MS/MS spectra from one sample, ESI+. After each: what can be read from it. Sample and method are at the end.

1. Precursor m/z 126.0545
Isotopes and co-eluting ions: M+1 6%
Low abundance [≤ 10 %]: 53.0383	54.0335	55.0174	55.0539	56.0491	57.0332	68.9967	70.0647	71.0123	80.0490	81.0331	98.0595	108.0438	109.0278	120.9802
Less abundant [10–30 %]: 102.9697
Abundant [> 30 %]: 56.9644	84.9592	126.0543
C6H8NO2+; most likely C6H7NO2 as [M+H]+. No structure assigned. Much of the strong signal is not assigned to this ion. tR 13.6 min. CE 35.

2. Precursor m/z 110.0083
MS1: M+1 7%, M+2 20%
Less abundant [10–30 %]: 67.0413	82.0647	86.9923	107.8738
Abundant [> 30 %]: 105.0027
Likely magnesium adduct ion: MgC3H4NO2+. Confidence 0.61. tR 13.6 min. CE 35.

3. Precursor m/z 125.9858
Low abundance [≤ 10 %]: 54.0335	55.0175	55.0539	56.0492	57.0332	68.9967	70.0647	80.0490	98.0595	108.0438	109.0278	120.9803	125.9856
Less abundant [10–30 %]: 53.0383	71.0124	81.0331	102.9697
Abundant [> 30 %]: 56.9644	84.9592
Likely calcium adduct ion: CaC3H4NO2+. Confidence 0.65. The spectrum may be mixed. tR 13.6 min. CE 35.

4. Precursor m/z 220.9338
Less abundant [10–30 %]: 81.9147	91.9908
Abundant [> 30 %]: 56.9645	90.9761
Reads as inorganic or metal-containing ion. Confidence 0.65. tR 13.6 min. CE 35.

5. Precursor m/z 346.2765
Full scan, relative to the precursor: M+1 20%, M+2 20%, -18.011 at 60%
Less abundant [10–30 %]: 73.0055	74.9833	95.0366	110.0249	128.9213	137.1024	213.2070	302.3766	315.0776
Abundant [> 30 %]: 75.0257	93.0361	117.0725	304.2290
Neutral losses: C3H6 to 304.2290. Candidate ion formulas, none certain: C19H40NO2S+ (55% of fragment height). tR 13.6 min. CE 35.

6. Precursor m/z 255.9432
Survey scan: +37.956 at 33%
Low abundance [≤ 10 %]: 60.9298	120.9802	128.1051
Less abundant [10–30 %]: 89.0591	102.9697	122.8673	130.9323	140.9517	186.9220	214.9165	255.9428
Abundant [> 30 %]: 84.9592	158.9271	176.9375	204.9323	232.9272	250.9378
Reads as inorganic or metal-containing ion. Confidence 0.80. tR 13.6 min. CE 35.

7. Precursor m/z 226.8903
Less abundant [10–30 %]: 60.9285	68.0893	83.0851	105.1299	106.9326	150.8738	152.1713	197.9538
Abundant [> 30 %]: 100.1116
Not annotated. The spectrum may be mixed. tR 13.6 min. CE 35.

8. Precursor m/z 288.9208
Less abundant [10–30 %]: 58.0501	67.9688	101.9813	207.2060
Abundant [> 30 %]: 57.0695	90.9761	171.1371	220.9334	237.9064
No confident match or formula. tR 13.6 min. CE 35.

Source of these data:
Species: Homo sapiens
Acquired on: Obitrap ID-X Tribrid
Study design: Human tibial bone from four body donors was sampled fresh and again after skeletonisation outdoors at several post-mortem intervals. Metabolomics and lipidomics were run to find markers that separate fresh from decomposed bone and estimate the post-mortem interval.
Material: tibial bone
Method: HILIC, positive ESI, metabolomics
Decomposition stage: Skeletonised
Clinical group: deceased body donor
Time: 219 days post-mortem
Dataset: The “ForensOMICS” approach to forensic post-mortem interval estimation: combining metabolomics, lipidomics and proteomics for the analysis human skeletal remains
